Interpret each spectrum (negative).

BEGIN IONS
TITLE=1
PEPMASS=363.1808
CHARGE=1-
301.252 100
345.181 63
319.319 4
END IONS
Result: Best ion formula, uncertain: C20H27O6-. Some main peaks are unassigned, so the spectrum may be mixed. It comes off at 3833 s. Collision energy 35.

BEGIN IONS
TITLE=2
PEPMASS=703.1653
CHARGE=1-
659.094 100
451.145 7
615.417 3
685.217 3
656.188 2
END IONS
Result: Best ion formula, uncertain: C36H31O15-. A better scan would help confirm this. Some main peaks are unassigned, so the spectrum may be mixed. It comes off at 3843 s. Collision energy 35.

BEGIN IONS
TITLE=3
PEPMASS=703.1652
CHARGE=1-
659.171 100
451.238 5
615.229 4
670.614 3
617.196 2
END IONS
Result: Best ion formula, uncertain: C36H31O15-. A better scan would help confirm this. It comes off at 3845 s. Collision energy 35.

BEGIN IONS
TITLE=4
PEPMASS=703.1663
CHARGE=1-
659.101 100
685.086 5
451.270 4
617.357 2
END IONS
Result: Best ion formula, uncertain: C36H31O15-. A better scan would help confirm this. It comes off at 3848 s. Collision energy 35.

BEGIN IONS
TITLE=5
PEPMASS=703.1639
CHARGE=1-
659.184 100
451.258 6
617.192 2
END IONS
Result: Best ion formula, uncertain: C36H31O15-. A better scan would help confirm this. It comes off at 3850 s. Collision energy 35.

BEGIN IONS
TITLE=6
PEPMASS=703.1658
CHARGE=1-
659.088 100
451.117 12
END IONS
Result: Best ion formula, uncertain: C36H31O15-. A better scan would help confirm this. Some main peaks are unassigned, so the spectrum may be mixed. It comes off at 3853 s. Collision energy 35.

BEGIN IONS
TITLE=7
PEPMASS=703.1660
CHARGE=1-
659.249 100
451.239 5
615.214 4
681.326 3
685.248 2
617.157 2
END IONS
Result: Best ion formula, uncertain: C36H31O15-. A better scan would help confirm this. Some main peaks are unassigned, so the spectrum may be mixed. It comes off at 3856 s. Collision energy 35.

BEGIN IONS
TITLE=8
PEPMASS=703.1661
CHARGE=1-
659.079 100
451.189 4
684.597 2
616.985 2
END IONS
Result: Best ion formula, uncertain: C36H31O15-. A better scan would help confirm this. Some main peaks are unassigned, so the spectrum may be mixed. It comes off at 3858 s. Collision energy 35.

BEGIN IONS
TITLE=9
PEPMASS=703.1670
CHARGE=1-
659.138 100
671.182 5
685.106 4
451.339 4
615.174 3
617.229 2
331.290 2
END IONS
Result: Best ion formula, uncertain: C36H31O15-. A better scan would help confirm this. It comes off at 3861 s. Collision energy 35.
Fragment ions: 659.138 C34H27O14- (C2H4O lost)

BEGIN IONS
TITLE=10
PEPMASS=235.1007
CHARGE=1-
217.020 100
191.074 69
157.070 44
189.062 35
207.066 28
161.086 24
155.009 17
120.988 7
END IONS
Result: Best ion formula, uncertain: C10H19O4S-. A better scan would help confirm this. It comes off at 3862 s. Collision energy 35.

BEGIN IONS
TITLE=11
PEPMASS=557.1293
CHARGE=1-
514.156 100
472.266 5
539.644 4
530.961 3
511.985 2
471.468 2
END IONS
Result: Candidate ion formulas, none certain: C20H30O16P- 0.15. It comes off at 3863 s. Collision energy 35.

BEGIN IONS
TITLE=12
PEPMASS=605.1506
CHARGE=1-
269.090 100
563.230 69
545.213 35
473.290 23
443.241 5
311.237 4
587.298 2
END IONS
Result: Best ion formula, uncertain: C28H29O15-. A better scan would help confirm this. Some main peaks are unassigned, so the spectrum may be mixed. It comes off at 3863 s. Collision energy 35.

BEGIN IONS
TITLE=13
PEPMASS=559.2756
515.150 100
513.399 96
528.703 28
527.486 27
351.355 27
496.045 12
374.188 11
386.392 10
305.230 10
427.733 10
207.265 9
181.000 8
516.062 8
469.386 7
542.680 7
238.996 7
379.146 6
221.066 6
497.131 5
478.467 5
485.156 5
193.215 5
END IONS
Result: Best ion formula, uncertain: C27H43O12-. Some main peaks are unassigned, so the spectrum may be mixed. It comes off at 3865 s. Collision energy 35.

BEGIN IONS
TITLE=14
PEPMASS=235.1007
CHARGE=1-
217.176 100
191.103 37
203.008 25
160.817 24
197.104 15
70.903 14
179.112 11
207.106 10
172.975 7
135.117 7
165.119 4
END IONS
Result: Best ion formula, uncertain: C10H19O4S-. A better scan would help confirm this. Some main peaks are unassigned, so the spectrum may be mixed. It comes off at 3867 s. Collision energy 35.

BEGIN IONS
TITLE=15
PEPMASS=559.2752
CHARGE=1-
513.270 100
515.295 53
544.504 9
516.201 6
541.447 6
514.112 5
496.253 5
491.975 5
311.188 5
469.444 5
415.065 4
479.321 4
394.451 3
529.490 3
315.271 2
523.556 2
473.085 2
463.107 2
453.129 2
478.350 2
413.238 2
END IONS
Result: Best ion formula, uncertain: C27H43O12-. It comes off at 3868 s. Collision energy 35.
Fragment ions: 513.270 C26H41O10- (CH2O2 lost)

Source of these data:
Listed for the study as a whole: Petroselinum crispum, blank sample
Acquired on: LTQ-FT (Thermo Fisher Scientific)
Run details: treatment: cultivation shelf grown; tissue: shoot; organism: Petroselinum crispum; cultivar: Paramount
Title: LC-MS analysis of parsley
Repository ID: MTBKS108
